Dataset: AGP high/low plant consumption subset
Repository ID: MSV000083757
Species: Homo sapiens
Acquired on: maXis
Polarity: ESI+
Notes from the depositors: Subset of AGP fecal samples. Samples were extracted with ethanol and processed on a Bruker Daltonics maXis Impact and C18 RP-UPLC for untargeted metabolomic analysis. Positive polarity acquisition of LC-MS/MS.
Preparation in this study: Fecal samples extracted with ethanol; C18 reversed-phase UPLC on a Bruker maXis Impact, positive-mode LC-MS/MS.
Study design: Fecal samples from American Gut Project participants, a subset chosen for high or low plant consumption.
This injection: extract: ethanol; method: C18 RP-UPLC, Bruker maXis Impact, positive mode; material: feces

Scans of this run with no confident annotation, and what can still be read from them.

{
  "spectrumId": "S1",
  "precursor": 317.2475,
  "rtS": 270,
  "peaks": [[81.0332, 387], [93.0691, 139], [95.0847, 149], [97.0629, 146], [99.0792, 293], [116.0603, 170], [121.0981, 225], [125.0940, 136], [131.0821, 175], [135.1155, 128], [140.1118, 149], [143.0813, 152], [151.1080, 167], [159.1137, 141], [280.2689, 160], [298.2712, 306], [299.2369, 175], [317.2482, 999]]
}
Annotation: The ion is C21H33O2+.

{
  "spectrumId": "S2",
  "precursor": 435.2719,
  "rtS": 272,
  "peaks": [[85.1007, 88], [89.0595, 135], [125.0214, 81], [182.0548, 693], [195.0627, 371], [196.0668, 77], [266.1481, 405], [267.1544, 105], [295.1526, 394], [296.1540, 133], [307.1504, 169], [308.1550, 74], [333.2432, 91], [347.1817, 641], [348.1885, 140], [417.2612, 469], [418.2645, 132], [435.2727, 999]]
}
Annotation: Precursor loses H2O to 417.2612. Fragments with one fitting formula: 89.0595 C4H9O2+, 85.1007 C6H13+. Often a marker: 89.0595 (polyethylene glycol unit); isomers are possible. Ranked ion formulas (unconfirmed): C23H40NaO6+ (69% of fragment height). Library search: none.

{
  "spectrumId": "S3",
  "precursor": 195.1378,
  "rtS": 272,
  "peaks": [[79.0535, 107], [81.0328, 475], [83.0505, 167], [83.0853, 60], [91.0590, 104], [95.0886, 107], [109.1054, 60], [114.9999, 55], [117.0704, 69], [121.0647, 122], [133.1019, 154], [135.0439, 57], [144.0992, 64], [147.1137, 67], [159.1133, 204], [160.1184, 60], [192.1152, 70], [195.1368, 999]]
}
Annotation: Ion C12H19O2+, likely [M+H]+ of C12H18O2; structure open.

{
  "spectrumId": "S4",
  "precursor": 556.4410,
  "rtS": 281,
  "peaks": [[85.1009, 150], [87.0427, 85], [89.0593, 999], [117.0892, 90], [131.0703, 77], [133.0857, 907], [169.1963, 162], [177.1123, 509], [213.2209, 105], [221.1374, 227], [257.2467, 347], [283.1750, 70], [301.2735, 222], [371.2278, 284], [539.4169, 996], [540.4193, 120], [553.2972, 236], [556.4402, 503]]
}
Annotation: Tentatively Octaethylene glycol monododecyl ether, CCCCCCCCCCCCOCCOCCOCCOCCOCCOCCOCCOCCO or a related isomer (C28H58O9, [M+NH4]+). Likely class: Organooxygen compounds.
Possible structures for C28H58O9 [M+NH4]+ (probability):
  Octaethylene glycol monododecyl ether, CCCCCCCCCCCCOCCOCCOCCOCCOCCOCCOCCOCCO, p=0.55
  not listed, p=0.45
Peak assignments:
  85.1009 C6H13+
  89.0593 C4H9O2+
  131.0703 C6H11O3+
  133.0857 C6H13O3+
  177.1123 C8H17O4+
  213.2209 C14H29O+
  221.1374 C10H21O5+
  257.2467 C16H33O2+
  283.1750 C12H27O7+
  301.2735 C18H37O3+
  371.2278 C16H35O9+
  556.4402 C28H62NO9+ precursor

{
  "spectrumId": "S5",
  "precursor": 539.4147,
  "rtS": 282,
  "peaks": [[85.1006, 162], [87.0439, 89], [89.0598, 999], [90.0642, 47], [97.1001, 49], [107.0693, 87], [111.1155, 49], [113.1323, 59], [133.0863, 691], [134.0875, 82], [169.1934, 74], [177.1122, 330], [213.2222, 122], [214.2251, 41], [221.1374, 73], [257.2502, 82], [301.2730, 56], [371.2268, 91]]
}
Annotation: Ion C28H59O9+, likely [M+H]+ of C28H58O9; structure open. Likely class: Organooxygen compounds.
Possible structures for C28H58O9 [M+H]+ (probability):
  Octaethylene glycol monododecyl ether, CCCCCCCCCCCCOCCOCCOCCOCCOCCOCCOCCOCCO, p=0.47
  CC(C)CC(C)CC(CC(C)C)OCCOCCOCCOCCOCCOCCOCCOCCO, p=0.05
  not listed, p=0.48
Peak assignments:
  85.1006 C6H13+
  87.0439 C4H7O2+
  89.0598 C4H9O2+
  97.1001 C7H13+
  107.0693 C4H11O3+
  113.1323 C8H17+
  133.0863 C6H13O3+
  177.1122 C8H17O4+
  221.1374 C10H21O5+
  301.2730 C18H37O3+
  371.2268 C16H35O9+

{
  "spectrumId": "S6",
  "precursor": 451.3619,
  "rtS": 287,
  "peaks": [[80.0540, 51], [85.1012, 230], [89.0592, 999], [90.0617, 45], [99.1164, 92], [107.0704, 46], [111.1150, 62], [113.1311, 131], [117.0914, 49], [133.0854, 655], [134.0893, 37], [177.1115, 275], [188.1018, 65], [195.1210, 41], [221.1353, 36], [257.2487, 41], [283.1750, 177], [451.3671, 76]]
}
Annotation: Tentatively Hexaethylene glycol monododecyl ether, CCCCCCCCCCCCOCCOCCOCCOCCOCCOCCO or a related isomer (C24H50O7, [M+H]+). Likely class: Organooxygen compounds.
Possible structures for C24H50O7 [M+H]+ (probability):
  Hexaethylene glycol monododecyl ether, CCCCCCCCCCCCOCCOCCOCCOCCOCCOCCO, p=0.55
  not listed, p=0.45
Peak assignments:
  85.1012 C6H13+
  99.1164 C7H15+
  107.0704 C4H11O3+
  117.0914 C6H13O2+
  283.1750 C12H27O7+
  451.3671 C24H51O7+ precursor

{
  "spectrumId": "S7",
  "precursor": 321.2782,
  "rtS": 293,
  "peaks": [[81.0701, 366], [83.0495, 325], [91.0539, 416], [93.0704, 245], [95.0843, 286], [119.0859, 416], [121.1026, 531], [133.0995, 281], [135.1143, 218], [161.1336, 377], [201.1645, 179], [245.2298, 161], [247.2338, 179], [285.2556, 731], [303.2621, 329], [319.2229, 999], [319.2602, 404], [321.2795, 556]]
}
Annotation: The ion is C21H37O2+.

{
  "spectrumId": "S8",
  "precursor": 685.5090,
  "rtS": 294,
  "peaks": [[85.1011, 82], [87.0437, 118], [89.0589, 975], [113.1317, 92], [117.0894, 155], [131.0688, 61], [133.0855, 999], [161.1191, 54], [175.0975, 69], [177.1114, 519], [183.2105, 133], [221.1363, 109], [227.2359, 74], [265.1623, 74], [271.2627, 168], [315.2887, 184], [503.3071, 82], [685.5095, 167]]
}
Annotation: Tentatively CCCCCCCCCCCCCOCCOCCOCCOCCOCCOCCOCCOCCOCCOCCOCCO or a related isomer (C35H72O12, [M+H]+). Likely class: Organooxygen compounds.
Possible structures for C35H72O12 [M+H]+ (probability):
  CCCCCCCCCCCCCOCCOCCOCCOCCOCCOCCOCCOCCOCCOCCOCCO, p=0.37
  CC(C)CCCCCCCCCCOCCOCCOCCOCCOCCOCCOCCOCCOCCOCCOCCO, p=0.04
  not listed, p=0.59
Peak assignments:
  85.1011 C6H13+
  87.0437 C4H7O2+
  89.0589 C4H9O2+
  113.1317 C8H17+
  133.0855 C6H13O3+
  177.1114 C8H17O4+
  183.2105 C13H27+
  227.2359 C15H31O+
  271.2627 C17H35O2+
  315.2887 C19H39O3+
  503.3071 C22H47O12+
  685.5095 C35H73O12+ precursor

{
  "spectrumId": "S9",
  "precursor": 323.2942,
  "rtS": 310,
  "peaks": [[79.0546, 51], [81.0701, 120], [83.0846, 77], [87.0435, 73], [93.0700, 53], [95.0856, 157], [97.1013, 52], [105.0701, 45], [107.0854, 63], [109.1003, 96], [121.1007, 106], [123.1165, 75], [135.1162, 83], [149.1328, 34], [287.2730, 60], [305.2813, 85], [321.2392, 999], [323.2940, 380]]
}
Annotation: The ion is C21H39O2+. A better scan would help confirm this.

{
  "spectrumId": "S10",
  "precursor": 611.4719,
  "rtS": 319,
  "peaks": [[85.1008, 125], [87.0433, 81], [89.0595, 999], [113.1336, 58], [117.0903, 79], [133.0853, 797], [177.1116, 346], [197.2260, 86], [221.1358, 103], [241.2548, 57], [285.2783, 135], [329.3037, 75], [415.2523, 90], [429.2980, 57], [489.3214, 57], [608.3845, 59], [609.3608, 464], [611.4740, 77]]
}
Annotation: Tentatively CCCCCCCCCCCCCCOCCOCCOCCOCCOCCOCCOCCOCCOCCO or a related isomer (C32H66O10, [M+H]+). Likely class: Organooxygen compounds.
Possible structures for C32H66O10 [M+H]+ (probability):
  CCCCCCCCCCCCCCOCCOCCOCCOCCOCCOCCOCCOCCOCCO, p=0.30
  not listed, p=0.70
Peak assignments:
  85.1008 C6H13+
  87.0433 C4H7O2+
  89.0595 C4H9O2+
  117.0903 C6H13O2+
  133.0853 C6H13O3+
  177.1116 C8H17O4+
  197.2260 C14H29+
  285.2783 C18H37O2+
  329.3037 C20H41O3+
  415.2523 C18H39O10+
  611.4740 C32H67O10+ precursor

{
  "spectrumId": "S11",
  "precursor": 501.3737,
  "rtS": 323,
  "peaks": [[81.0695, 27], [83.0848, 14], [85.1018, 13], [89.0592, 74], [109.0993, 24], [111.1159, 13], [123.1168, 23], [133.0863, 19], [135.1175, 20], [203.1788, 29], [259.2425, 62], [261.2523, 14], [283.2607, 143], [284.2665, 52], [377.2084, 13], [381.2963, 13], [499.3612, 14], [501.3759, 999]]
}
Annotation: Fragments with one fitting formula: 133.0863 C6H13O3+, 123.1168 C9H15+, 111.1159 C8H15+, 89.0592 C4H9O2+, 83.0848 C6H11+, 81.0695 C6H9+. Often a marker: 89.0592 (polyethylene glycol unit); isomers are possible. Formula: undetermined. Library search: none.

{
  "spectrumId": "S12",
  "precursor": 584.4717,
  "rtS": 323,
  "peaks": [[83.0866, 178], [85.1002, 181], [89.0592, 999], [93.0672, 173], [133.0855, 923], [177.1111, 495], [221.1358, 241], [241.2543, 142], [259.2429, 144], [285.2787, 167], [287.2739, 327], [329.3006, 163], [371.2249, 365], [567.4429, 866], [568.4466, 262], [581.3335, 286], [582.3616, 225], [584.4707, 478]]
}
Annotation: Ion formula probably C30H66NO9+. This ion alone may not settle the call.
Peak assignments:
  85.1002 C6H13+
  89.0592 C4H9O2+
  133.0855 C6H13O3+
  177.1111 C8H17O4+
  285.2787 C18H37O2+
  287.2739 C21H35+
  567.4429 C30H63O9+
  584.4707 C30H66NO9+ precursor

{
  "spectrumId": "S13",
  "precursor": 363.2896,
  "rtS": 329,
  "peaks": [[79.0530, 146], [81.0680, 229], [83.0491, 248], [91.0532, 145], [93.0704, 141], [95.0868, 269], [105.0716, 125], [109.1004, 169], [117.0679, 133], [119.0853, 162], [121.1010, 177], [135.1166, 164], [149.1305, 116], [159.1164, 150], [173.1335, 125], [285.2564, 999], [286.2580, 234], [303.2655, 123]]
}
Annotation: Ion formula probably C23H39O3+. The call may need more than this one scan.
Peak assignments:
  83.0491 C5H7O+
  91.0532 C7H7+
  93.0704 C7H9+
  109.1004 C8H13+
  119.0853 C9H11+
  121.1010 C9H13+
  135.1166 C10H15+
  159.1164 C12H15+
  285.2564 C21H33+

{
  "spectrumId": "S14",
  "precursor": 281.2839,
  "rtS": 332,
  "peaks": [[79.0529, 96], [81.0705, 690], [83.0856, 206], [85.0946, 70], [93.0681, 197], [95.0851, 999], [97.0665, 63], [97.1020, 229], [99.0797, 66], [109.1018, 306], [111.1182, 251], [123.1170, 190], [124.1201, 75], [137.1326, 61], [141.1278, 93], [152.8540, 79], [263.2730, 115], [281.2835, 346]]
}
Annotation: Ion formula probably C19H37O+. This ion alone may not settle the call.
Peak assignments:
  81.0705 C6H9+
  83.0856 C6H11+
  95.0851 C7H11+
  99.0797 C6H11O+
  109.1018 C8H13+
  123.1170 C9H15+
  137.1326 C10H17+
  141.1278 C9H17O+
  263.2730 C19H35+
  281.2835 C19H37O+ precursor

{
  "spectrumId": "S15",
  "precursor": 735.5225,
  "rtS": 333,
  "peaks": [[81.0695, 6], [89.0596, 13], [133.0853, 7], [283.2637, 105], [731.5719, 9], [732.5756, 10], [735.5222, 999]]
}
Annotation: Fragments with one fitting formula: 89.0596 C4H9O2+, 81.0695 C6H9+. Ranked ion formulas (unconfirmed): C37H76NaO12+ (75% of fragment height). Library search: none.
